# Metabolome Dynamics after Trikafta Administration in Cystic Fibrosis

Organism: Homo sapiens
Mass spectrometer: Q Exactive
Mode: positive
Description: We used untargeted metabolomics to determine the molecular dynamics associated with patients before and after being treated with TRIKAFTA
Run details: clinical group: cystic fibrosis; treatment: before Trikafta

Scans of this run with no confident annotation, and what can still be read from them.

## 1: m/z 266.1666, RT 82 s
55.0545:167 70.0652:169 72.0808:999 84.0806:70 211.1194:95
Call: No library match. Formula candidates: C16H25ClN+, score 0.10. By mass alone: 84.0806 C5H10N+, 72.0808 C4H10N+, 70.0652 C4H8N+, 55.0545 C4H7+.

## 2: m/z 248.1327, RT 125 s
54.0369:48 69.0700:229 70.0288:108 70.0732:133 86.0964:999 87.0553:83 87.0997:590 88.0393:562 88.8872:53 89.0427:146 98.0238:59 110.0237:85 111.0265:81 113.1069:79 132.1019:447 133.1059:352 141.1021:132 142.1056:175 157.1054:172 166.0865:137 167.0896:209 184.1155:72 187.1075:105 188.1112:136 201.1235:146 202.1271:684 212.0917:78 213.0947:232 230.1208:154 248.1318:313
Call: Ion formula C10H19N2O5+; adduct and structure open. The selected precursor is its M+1 isotope peak.

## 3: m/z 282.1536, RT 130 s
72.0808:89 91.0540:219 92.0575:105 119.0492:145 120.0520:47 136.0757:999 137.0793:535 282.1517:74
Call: Likely Tyrosyl-Valine, CC(C)C(NC(=O)C(N)Cc1ccc(O)cc1)C(=O)O or a close isomer (C14H20N2O4, [M+H]+). Likely class: Carboxylic acids and derivatives. The selected precursor is its M+1 isotope peak.

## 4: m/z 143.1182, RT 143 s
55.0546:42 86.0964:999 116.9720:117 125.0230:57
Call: Ion C7H15N2O+, likely [M+H]+ of C7H14N2O; structure open.
Peak assignments: 55.0546 C4H7+ (loss of C3H8N2O); 86.0964 C5H12N+ (loss of C2H3NO)

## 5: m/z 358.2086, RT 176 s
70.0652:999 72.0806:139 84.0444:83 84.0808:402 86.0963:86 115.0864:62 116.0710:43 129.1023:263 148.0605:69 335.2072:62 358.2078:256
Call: Ion formula probably C15H28N5O5+. Another ion of the same compound would help confirm this.
Peak assignments: 70.0652 C4H8N+; 72.0806 C4H10N+; 84.0444 C4H6NO+; 84.0808 C5H10N+; 86.0963 C5H12N+; 115.0864 C5H11N2O+; 116.0710 C5H10NO2+; 129.1023 C6H13N2O+; 148.0605 C5H10NO4+; 358.2078 C15H28N5O5+ (precursor)

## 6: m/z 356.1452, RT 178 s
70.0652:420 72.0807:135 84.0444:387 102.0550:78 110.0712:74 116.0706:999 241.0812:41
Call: Ion C15H22N3O7+, likely [M+H]+ of C15H21N3O7; structure open.
Structure candidates, most likely first: Glu-Glu-Pro, NC(CCC(=O)O)C(=O)NC(CCC(=O)O)C(=O)N1CCCC1C(=O)O as [M+H-H2O]+: 18%; O=C(O)CCC(NC(=O)C1CCC(=O)N1)C(=O)N1CCCC1C(=O)O as [M+H]+ (in silico): 13%; something else: 69%
Peak assignments: 70.0652 C4H8N+; 72.0807 C4H10N+; 84.0444 C4H6NO+; 102.0550 C4H8NO2+; 110.0712 C5H8N3+; 116.0706 C5H10NO2+; 241.0812 C10H13N2O5+ (loss of C5H9NO2)

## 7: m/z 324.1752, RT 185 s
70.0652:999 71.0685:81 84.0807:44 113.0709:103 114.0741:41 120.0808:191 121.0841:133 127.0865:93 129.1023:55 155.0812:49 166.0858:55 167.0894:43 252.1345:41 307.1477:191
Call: Ion C15H23N4O4+, likely [M+H]+ of C15H22N4O4; structure open. The selected precursor is its M+1 isotope peak.

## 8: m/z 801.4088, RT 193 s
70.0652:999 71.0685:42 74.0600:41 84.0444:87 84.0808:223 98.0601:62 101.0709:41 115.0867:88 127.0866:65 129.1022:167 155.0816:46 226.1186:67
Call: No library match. No confident formula. By mass alone: 129.1022 C6H13N2O+, 127.0866 C6H11N2O+, 115.0867 C5H11N2O+, 98.0601 C5H8NO+, 84.0808 C5H10N+, 84.0444 C4H6NO+, 70.0652 C4H8N+.

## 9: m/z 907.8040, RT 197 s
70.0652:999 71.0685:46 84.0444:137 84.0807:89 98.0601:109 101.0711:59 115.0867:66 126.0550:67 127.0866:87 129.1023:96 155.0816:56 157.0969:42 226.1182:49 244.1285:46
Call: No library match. No confident formula. By mass alone: 155.0816 C7H11N2O2+, 129.1023 C6H13N2O+, 127.0866 C6H11N2O+, 126.0550 C6H8NO2+, 115.0867 C5H11N2O+, 101.0711 C4H9N2O+, 98.0601 C5H8NO+, 84.0807 C5H10N+, 84.0444 C4H6NO+, 70.0652 C4H8N+.

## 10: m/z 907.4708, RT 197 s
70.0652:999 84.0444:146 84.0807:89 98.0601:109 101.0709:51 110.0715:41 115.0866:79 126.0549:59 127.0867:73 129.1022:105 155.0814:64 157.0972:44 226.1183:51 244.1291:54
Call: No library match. No confident formula. By mass alone: 155.0814 C7H11N2O2+, 129.1022 C6H13N2O+, 127.0867 C6H11N2O+, 126.0549 C6H8NO2+, 115.0866 C5H11N2O+, 101.0709 C4H9N2O+, 98.0601 C5H8NO+, 84.0807 C5H10N+, 84.0444 C4H6NO+, 70.0652 C4H8N+.

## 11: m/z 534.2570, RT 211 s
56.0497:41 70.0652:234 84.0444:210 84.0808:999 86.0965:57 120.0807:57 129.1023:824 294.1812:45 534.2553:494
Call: Ion formula probably C25H36N5O8+.
Peak assignments: 56.0497 C3H6N+; 70.0652 C4H8N+; 84.0444 C4H6NO+; 84.0808 C5H10N+; 86.0965 C5H12N+; 120.0807 C8H10N+; 129.1023 C6H13N2O+; 294.1812 C15H24N3O3+; 534.2553 C25H36N5O8+ (precursor)

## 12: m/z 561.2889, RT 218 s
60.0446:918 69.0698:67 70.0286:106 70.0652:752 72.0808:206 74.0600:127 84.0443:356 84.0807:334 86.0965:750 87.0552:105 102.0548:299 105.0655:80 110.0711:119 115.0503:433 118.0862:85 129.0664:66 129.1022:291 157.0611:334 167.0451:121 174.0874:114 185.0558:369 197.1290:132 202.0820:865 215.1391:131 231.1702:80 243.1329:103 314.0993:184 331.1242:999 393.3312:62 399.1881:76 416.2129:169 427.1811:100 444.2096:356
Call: Ion formula probably C23H41N6O10+.
Structure candidates for C23H40N6O10 [M+H]+, most likely first: CCC(C)C(NC(=O)C(CCC(=O)O)NC(=O)C(CO)NC(=O)CNC(=O)CNC(=O)C(N)C(C)C)C(=O)O: 11%; CC(C)CC(NC(=O)C(CCC(=O)O)NC(=O)C(CC(N)=O)NC(=O)C(N)CO)C(=O)NC(C(=O)O)C(C)C (in silico): 5%; something else: 84%
Peak assignments: 60.0446 C2H6NO+; 69.0698 C5H9+; 70.0286 C3H4NO+; 70.0652 C4H8N+; 72.0808 C4H10N+; 74.0600 C3H8NO+; 84.0443 C4H6NO+; 84.0807 C5H10N+; 86.0965 C5H12N+; 87.0552 C3H7N2O+; 102.0548 C4H8NO2+; 105.0655 C3H9N2O2+; 110.0711 C5H8N3+; 115.0503 C4H7N2O2+; 118.0862 C5H12NO2+; 129.0664 C5H9N2O2+; 129.1022 C6H13N2O+; 157.0611 C6H9N2O3+; 167.0451 C7H7N2O3+; 174.0874 C6H12N3O3+; 185.0558 C7H9N2O4+; 197.1290 C10H17N2O2+; 202.0820 C7H12N3O4+; 215.1391 C10H19N2O3+; 231.1702 C11H23N2O3+; 243.1329 C9H17N5O3+•; 331.1242 C12H19N4O7+; 399.1881 C17H27N4O7+ (loss of C6H14N2O3); 416.2129 C17H30N5O7+ (loss of C6H11NO3); 427.1811 C18H27N4O8+ (loss of C5H14N2O2); 444.2096 C18H30N5O8+ (loss of C5H11NO2)

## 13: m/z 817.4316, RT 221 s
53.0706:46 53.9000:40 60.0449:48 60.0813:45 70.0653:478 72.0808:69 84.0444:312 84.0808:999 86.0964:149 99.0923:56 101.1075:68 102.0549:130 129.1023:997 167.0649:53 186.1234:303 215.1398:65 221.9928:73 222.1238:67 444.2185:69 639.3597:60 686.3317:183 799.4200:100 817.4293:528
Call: Ion C35H61N8O14+, likely [M+H]+ of C35H60N8O14; structure open.
Peak assignments: 60.0449 C2H6NO+; 60.0813 C3H10N+; 70.0653 C4H8N+; 72.0808 C4H10N+; 84.0444 C4H6NO+; 84.0808 C5H10N+; 86.0964 C5H12N+; 99.0923 C5H11N2+; 101.1075 C5H13N2+; 102.0549 C4H8NO2+; 129.1023 C6H13N2O+; 186.1234 C8H16N3O2+; 215.1398 C10H19N2O3+; 222.1238 C11H16N3O2+; 799.4200 C35H59N8O13+ (loss of H2O); 817.4293 C35H61N8O14+ (precursor)

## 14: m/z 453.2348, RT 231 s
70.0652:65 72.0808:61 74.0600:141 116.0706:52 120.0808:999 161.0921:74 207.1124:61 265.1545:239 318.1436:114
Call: Ion C21H33N4O7+, likely [M+H]+ of C21H32N4O7; structure open.
Structure candidates for C21H32N4O7 [M+H]+, most likely first: CC(C)C(NC(=O)C(Cc1ccccc1)NC(=O)C(CO)NC(=O)C(N)C(C)O)C(=O)O (in silico): 17%; something else: 83%
Peak assignments: 70.0652 C4H8N+; 72.0808 C4H10N+; 74.0600 C3H8NO+; 116.0706 C5H10NO2+; 120.0808 C8H10N+; 161.0921 C6H13N2O3+; 207.1124 C11H15N2O2+; 265.1545 C14H21N2O3+ (loss of C7H12N2O4)

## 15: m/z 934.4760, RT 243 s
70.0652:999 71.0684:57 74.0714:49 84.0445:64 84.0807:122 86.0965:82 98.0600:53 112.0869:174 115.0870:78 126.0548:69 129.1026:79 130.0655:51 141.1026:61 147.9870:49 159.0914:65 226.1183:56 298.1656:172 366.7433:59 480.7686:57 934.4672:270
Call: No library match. No confident formula. By mass alone: 159.0914 C10H11N2+, 141.1026 C7H13N2O+, 130.0655 C9H8N+, 129.1026 C6H13N2O+, 126.0548 C6H8NO2+, 115.0870 C5H11N2O+, 112.0869 C5H10N3+, 98.0600 C5H8NO+, 86.0965 C5H12N+, 84.0807 C5H10N+, 84.0445 C4H6NO+, 70.0652 C4H8N+.

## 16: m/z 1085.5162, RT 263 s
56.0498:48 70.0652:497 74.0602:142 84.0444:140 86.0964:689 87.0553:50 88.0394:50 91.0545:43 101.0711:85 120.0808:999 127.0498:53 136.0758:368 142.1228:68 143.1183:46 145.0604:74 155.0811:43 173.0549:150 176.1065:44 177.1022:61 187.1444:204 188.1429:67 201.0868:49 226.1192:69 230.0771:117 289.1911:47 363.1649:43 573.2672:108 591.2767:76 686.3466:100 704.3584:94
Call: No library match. No confident formula. By mass alone: 145.0604 C5H9N2O3+, 142.1228 C8H16NO+, 136.0758 C8H10NO+, 127.0498 C5H7N2O2+, 120.0808 C8H10N+, 101.0711 C4H9N2O+, 87.0553 C3H7N2O+, 86.0964 C5H12N+, 84.0444 C4H6NO+, 74.0602 C3H8NO+, 70.0652 C4H8N+.
